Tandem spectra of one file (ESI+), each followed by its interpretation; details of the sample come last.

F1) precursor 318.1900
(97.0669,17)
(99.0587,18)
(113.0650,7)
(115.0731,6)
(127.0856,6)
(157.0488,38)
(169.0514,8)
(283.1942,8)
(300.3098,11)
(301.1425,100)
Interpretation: Ion formula C15H28NO6+; adduct and structure open. This scan alone may not settle the call. Some main peaks are unassigned, so the spectrum may be mixed. RT 11.9 min.

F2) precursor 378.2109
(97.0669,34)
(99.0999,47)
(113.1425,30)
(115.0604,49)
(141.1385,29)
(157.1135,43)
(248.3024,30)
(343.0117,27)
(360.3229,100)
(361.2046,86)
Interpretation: Small ions: 141.1385 C8H17N2+. No formula scored well. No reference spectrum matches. RT 12.0 min.

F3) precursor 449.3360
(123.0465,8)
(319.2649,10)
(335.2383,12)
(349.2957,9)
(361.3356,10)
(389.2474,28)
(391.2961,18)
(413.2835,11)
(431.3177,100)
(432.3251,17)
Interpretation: Ion formula probably C26H45N2O4+. RT 11.8 min.

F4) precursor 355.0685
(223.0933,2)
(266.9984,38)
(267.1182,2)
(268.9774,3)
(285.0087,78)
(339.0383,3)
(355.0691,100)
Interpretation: Likely siloxane background ion. Estimated probability 0.95. RT 11.8 min.

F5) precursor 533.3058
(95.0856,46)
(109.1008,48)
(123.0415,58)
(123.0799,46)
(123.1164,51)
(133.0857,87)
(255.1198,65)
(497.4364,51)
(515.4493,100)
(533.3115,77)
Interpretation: Fragment formulas: 255.1198 C11H20NaO5+, 123.0415 C5H8NaO2+. Ion formula probably C28H46NaO8+. Estimated probability 0.54. RT 12.1 min.

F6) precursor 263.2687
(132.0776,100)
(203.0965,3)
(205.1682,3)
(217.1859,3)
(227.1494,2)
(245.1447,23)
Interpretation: Ion formula probably C14H35N2O2+. This scan alone may not settle the call. Some main peaks are unassigned, so the spectrum may be mixed. RT 11.9 min.

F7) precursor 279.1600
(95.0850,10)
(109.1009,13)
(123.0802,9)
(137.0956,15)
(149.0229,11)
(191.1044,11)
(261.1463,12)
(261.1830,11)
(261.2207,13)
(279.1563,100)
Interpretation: Small ions: 137.0956 C9H13O+, 109.1009 C8H13+, 95.0850 C7H11+. No formula scored well. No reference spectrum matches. RT 11.9 min.

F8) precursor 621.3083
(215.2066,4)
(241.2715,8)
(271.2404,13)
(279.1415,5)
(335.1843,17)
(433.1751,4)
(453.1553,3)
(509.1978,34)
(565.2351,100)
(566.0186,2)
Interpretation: Ion formula C33H51O7P2+; adduct and structure open. This scan alone may not settle the call. Some main peaks are unassigned, so the spectrum may be mixed. RT 12.2 min.

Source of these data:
Organism: Homo sapiens
Mass spectrometer: LTQ Velos ETD
Material: blood plasma
Clinical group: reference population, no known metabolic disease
Method: LC-MS/MS lipidomics positive mode
Title: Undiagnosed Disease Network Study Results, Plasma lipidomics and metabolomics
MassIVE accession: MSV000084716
